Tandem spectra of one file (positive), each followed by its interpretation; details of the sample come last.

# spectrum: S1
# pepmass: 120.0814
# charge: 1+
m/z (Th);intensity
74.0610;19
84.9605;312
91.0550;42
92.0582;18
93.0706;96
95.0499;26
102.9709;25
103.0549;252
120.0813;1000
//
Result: Composition C8H10N+; not identified further. Estimated probability 0.93. RT 7.2 min.
Assigned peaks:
91.0550 C7H7+ (CH3N lost)
93.0706 C7H9+ (HCN lost)
103.0549 C8H7+ (NH3 lost)
120.0813 C8H10N+ precursor

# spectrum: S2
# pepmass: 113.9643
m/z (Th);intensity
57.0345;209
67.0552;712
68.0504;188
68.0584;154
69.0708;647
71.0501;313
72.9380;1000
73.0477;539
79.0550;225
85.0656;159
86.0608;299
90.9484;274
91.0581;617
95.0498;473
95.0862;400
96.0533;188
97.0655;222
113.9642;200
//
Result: Probably not a sample metabolite as such: iron adduct ion, FeC2H4NO+. A better scan would help confirm this. Estimated probability 0.95. RT 7.3 min.

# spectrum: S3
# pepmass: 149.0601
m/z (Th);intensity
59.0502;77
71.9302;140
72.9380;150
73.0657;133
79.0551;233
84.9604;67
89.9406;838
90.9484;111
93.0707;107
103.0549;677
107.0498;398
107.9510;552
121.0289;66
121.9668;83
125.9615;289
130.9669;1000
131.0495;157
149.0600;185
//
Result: C9H9O2+; most likely C9H8O2 as [M+H]+. No structure assigned. RT 7.3 min.

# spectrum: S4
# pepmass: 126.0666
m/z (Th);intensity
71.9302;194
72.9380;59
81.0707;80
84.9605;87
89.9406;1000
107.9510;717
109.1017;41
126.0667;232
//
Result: Ion formula probably C5H8N3O+. Much of the strong signal is not assigned to this ion. RT 7.3 min.

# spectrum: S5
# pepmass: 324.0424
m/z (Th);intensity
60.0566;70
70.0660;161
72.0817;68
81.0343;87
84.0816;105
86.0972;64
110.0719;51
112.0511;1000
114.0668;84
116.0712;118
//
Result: [M+H]+ of C9H14N3O6PS, probably Nc1ccn(C2CC(O)C(COP(O)(O)=S)O2)c(=O)n1. Estimated probability 0.83. RT 7.2 min.
Assigned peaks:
70.0660 C4H8N+
72.0817 C4H10N+
81.0343 C5H5O+
84.0816 C5H10N+
86.0972 C5H12N+
110.0719 C5H8N3+
112.0511 C4H6N3O+
114.0668 C4H8N3O+
116.0712 C5H10NO2+

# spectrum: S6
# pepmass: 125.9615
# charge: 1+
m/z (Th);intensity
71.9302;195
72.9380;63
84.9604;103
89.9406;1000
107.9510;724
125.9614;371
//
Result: Reads as inorganic or metal-containing ion. Estimated probability 0.80. RT 7.3 min.

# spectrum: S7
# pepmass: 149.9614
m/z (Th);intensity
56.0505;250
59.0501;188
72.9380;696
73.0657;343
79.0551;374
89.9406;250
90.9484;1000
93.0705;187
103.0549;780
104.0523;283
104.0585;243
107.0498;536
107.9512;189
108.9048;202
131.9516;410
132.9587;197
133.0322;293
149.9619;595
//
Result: Probably not a sample metabolite as such: iron adduct ion, FeC2H6O4+. Estimated probability 0.95. RT 7.3 min.

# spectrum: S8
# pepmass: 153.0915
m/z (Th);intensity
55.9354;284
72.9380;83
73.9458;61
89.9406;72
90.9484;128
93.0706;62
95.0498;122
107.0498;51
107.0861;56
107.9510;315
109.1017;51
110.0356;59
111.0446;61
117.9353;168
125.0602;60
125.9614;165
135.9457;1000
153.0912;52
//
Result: Composition C9H13O2+; not identified further. This ion alone may not settle the call. Much of the strong signal is not assigned to this ion. RT 7.2 min.

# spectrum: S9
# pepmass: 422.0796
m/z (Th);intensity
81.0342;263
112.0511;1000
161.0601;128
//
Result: Candidate ion formulas, none certain: C12H16N5O12+, score 0.65. If right, neutral C12H15N5O12, [M+H]+. If C12H16N5O12+: assigned ions: 112.0511 C4H6N3O+, 81.0342 C5H5O+. RT 7.2 min.

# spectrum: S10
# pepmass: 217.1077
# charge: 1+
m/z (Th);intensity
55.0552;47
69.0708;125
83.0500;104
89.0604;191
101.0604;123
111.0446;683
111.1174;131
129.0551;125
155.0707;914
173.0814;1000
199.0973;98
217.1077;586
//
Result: Tentatively Lactone G (AA-DEG), O=C1CCCCC(=O)OCCOCCO1 (C10H16O5, [M+H]+). Estimated probability 0.61. RT 7.2 min.
Candidates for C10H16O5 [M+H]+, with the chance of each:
61% Lactone G (AA-DEG), O=C1CCCCC(=O)OCCOCCO1
39% none of these
Assigned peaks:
55.0552 C4H7+
69.0708 C5H9+
83.0500 C5H7O+
89.0604 C4H9O2+
101.0604 C5H9O2+
111.0446 C6H7O2+
111.1174 C8H15+
129.0551 C6H9O3+ (C4H8O2 lost)
155.0707 C8H11O3+ (C2H6O2 lost)
173.0814 C8H13O4+ (C2H4O lost)
199.0973 C10H15O4+ (H2O lost)
217.1077 C10H17O5+ precursor

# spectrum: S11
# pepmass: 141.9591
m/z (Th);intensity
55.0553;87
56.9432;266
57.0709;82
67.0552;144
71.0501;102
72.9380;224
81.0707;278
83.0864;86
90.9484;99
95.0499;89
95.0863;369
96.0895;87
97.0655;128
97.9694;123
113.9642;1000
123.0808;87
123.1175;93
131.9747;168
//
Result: Probably not a sample metabolite as such: iron adduct ion, FeC3H4NO2+. Estimated probability 0.97. RT 7.2 min.

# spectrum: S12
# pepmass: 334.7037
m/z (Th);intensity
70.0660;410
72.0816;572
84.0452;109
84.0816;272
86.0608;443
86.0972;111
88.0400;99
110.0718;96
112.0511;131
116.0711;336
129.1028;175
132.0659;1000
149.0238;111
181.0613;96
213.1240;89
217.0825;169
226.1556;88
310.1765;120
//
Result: Fragments with one fitting formula: 132.0659 C5H10NO3+, 116.0711 C5H10NO2+, 112.0511 C4H6N3O+, 110.0718 C5H8N3+, 88.0400 C3H6NO2+, 86.0972 C5H12N+, 86.0608 C4H8NO+, 84.0816 C5H10N+, 84.0452 C4H6NO+, 72.0816 C4H10N+, 70.0660 C4H8N+. Commonly read as 84.0816 (lysine or pipecolate immonium), 70.0660 (proline immonium), though other structures fit. RT 7.2 min.

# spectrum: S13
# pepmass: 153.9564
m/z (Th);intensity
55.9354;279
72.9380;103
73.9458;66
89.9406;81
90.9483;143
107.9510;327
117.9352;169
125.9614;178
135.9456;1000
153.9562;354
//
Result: Probably not a sample metabolite as such: iron adduct ion, FeC2H5NO2Na+. Estimated probability 0.97. RT 7.3 min.

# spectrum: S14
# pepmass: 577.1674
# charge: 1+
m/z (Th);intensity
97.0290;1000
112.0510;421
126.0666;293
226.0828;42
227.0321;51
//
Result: Candidate ion formulas, none certain: C18H35N4O13P2+, score 0.52. If C18H35N4O13P2+: assigned ions: 226.0828 C9H12N3O4+, 126.0666 C5H8N3O+, 112.0510 C4H6N3O+, 97.0290 C5H5O2+. RT 7.3 min.

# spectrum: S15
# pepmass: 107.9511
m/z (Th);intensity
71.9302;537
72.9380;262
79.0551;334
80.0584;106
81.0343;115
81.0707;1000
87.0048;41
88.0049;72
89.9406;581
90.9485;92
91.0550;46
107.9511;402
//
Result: Probably not a sample metabolite as such: iron adduct ion, FeH4O3+. Estimated probability 0.97. RT 7.3 min.

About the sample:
Sample origin: Mus musculus
Acquired on: Q-Exactive
Study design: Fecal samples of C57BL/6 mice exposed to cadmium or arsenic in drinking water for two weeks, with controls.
This injection: material: feces; time: 2 weeks exposure; strain: C57BL/6; medium: drinking water; method: nanoLC Q-Exactive positive DDA
Title: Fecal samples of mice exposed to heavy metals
